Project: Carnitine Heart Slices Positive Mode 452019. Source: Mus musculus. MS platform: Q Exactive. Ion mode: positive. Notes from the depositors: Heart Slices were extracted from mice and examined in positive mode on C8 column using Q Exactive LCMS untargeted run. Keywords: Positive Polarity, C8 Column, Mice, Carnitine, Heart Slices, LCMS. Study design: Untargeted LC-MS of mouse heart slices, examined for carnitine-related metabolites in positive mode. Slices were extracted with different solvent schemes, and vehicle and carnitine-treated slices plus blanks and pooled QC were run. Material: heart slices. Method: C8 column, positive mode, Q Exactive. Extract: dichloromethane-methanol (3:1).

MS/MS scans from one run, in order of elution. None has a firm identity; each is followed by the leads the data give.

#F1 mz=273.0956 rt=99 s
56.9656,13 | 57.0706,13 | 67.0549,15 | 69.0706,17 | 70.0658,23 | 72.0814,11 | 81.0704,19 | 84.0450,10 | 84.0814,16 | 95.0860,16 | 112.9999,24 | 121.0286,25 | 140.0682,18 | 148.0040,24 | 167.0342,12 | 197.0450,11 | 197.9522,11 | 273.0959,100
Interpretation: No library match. No confident formula. Low-mass fragments fit 95.0860 C7H11+, 84.0814 C5H10N+, 84.0450 C4H6NO+, 81.0704 C6H9+, 72.0814 C4H10N+, 70.0658 C4H8N+, 69.0706 C5H9+, 67.0549 C5H7+, 57.0706 C4H9+.

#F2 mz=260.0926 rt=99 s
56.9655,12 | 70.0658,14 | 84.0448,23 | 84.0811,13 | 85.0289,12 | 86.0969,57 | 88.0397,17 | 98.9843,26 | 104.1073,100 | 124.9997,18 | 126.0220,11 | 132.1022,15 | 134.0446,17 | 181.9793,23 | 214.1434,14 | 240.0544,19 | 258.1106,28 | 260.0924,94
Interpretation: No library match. No confident formula. Low-mass fragments fit 104.1073 C5H14NO+, 88.0397 C3H6NO2+, 85.0289 C4H5O2+, 84.0448 C4H6NO+, 70.0658 C4H8N+.

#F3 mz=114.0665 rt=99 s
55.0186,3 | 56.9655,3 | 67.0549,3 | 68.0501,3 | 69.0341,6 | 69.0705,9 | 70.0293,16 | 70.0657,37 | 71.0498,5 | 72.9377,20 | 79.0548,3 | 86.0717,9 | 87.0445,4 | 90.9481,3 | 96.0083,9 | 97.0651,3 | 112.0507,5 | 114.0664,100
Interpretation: Best ion formula, uncertain: C4H8N3O+. A better scan would help confirm this.

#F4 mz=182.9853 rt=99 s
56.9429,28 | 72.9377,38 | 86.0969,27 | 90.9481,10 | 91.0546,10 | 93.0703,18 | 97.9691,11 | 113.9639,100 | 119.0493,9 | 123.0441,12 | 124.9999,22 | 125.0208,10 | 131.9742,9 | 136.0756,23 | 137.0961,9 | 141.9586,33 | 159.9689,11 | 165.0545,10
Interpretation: Likely inorganic or metal-containing ion.

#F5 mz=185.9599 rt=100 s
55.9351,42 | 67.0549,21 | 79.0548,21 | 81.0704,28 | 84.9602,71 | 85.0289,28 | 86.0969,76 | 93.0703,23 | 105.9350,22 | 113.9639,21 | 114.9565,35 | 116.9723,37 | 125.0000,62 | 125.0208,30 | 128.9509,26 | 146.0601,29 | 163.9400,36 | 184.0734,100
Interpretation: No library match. No confident formula.

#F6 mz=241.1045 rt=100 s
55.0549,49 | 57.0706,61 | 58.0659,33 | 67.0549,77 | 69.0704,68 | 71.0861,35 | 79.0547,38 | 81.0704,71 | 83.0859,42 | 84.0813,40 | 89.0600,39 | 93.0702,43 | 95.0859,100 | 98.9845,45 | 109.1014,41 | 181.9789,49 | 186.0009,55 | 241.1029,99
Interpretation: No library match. No confident formula. Low-mass fragments fit 109.1014 C8H13+, 95.0859 C7H11+, 89.0600 C4H9O2+, 84.0813 C5H10N+, 83.0859 C6H11+, 81.0704 C6H9+, 79.0547 C6H7+, 71.0861 C5H11+, 69.0704 C5H9+, 67.0549 C5H7+, 57.0706 C4H9+, 55.0549 C4H7+.

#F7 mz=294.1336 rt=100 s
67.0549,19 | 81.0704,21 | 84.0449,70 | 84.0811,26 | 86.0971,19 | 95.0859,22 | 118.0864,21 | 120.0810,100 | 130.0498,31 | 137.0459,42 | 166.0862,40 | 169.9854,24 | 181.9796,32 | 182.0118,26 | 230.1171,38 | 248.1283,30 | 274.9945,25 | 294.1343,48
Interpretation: Best ion formula, uncertain: C15H20NO5+.
Candidates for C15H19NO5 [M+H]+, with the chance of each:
6-[(1-carboxy-2-phenylethyl)amino]-6-oxohexanoic acid, O=C(O)CCCCC(=O)NC(Cc1ccccc1)C(=O)O (in silico): 0.09
not listed: 0.91
Peak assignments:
m/z 294.1343 C15H20NO5+ precursor
m/z 248.1283 C14H18NO3+ (CH2O2 lost)
m/z 166.0862 C9H12NO2+ (C6H8O3 lost)
m/z 130.0498 C5H8NO3+ (C10H12O2 lost)
m/z 120.0810 C8H10N+ (C7H10O5 lost)
m/z 118.0864 C5H12NO2+ (C10H8O3 lost)
m/z 95.0859 C7H11+ (C8H9NO5 lost)
m/z 86.0971 C5H12N+
m/z 84.0811 C5H10N+
m/z 84.0449 C4H6NO+
m/z 81.0704 C6H9+
m/z 67.0549 C5H7+

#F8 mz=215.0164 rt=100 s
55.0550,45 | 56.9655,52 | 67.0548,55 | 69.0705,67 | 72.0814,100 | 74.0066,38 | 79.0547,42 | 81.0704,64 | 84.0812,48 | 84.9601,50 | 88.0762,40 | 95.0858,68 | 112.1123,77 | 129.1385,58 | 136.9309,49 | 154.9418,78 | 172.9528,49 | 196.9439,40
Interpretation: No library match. No confident formula.
